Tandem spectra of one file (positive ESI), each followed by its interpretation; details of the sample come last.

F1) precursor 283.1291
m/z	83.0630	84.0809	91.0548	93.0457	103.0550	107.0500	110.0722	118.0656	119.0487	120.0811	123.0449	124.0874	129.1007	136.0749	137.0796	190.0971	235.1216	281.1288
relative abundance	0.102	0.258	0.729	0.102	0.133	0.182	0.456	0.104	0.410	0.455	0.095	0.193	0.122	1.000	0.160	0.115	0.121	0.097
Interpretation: Low-mass fragments fit 120.0811 C8H10N+, 118.0656 C8H8N+, 84.0809 C5H10N+. Commonly read as 120.0811 (phenylalanine immonium), 84.0809 (lysine or pipecolate immonium), though other structures fit. Observed at 0.5 min.

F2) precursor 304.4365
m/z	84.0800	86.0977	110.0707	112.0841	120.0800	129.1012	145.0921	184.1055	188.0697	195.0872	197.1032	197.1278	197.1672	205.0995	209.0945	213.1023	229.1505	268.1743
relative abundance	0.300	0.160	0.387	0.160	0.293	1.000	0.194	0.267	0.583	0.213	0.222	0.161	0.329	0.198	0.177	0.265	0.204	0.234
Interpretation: Unknown. Observed at 3.0 min.

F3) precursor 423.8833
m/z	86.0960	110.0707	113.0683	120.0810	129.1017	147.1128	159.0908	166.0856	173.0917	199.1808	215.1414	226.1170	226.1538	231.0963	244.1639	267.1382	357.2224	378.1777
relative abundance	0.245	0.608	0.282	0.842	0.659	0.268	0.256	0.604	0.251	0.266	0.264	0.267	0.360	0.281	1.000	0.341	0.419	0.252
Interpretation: Low-mass fragments fit 173.0917 C7H13N2O3+, 147.1128 C6H15N2O2+, 120.0810 C8H10N+, 110.0707 C5H8N3+, 86.0960 C5H12N+. Commonly read as 120.0810 (phenylalanine immonium), 110.0707 (histidine immonium), 86.0960 (leucine or isoleucine immonium), though other structures fit. Observed at 3.0 min.

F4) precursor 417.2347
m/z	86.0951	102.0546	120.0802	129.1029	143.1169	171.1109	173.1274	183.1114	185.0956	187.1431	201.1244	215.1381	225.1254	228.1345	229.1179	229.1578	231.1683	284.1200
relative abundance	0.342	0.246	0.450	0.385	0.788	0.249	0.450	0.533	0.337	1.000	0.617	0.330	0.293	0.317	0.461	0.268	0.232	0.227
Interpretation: Low-mass fragments fit 120.0802 C8H10N+, 102.0546 C4H8NO2+. Commonly read as 120.0802 (phenylalanine immonium), though other structures fit. Observed at 3.2 min.

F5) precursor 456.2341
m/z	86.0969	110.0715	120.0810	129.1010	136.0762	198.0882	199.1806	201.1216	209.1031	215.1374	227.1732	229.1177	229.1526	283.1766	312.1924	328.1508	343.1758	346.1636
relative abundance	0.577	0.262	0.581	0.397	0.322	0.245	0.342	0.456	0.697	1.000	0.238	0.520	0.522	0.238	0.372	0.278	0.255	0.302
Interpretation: Low-mass fragments fit 120.0810 C8H10N+, 110.0715 C5H8N3+, 86.0969 C5H12N+. Commonly read as 120.0810 (phenylalanine immonium), 110.0715 (histidine immonium), 86.0969 (leucine or isoleucine immonium), though other structures fit. Observed at 3.5 min.

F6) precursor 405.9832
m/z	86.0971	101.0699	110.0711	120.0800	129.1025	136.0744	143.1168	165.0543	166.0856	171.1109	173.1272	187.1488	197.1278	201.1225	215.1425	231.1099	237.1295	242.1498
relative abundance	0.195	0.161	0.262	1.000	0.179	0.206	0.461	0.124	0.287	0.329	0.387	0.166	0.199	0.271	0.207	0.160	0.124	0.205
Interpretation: Low-mass fragments fit 129.1025 C6H13N2O+, 110.0711 C5H8N3+. Commonly read as 110.0711 (histidine immonium), though other structures fit. Observed at 3.6 min.

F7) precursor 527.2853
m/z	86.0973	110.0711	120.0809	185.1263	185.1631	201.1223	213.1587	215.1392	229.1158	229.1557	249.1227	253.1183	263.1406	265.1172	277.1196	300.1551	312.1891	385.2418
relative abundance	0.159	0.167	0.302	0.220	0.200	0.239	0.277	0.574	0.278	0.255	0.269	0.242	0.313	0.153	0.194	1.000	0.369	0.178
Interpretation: Low-mass fragments fit 120.0809 C8H10N+, 110.0711 C5H8N3+. Commonly read as 120.0809 (phenylalanine immonium), 110.0711 (histidine immonium), though other structures fit. Observed at 3.6 min.

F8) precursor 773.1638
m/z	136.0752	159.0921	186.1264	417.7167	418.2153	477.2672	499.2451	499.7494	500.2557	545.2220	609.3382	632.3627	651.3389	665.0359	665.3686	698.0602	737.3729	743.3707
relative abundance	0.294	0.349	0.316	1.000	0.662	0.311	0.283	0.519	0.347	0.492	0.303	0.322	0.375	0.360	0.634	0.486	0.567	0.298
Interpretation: Low-mass fragments fit 159.0921 C10H11N2+, 136.0752 C8H10NO+. Commonly read as 159.0921 (tryptophan immonium), 136.0752 (tyrosine immonium), though other structures fit. Observed at 4.8 min.

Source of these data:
Species: Homo sapiens
Instrument: maXis
Study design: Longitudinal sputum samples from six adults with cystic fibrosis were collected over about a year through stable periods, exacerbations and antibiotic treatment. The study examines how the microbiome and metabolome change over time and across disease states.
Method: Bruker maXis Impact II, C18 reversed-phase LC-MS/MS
Extract: ethyl acetate and methanol
Clinical group: cystic fibrosis
Material: sputum
Title: Longitudinal CF Sputum Samples
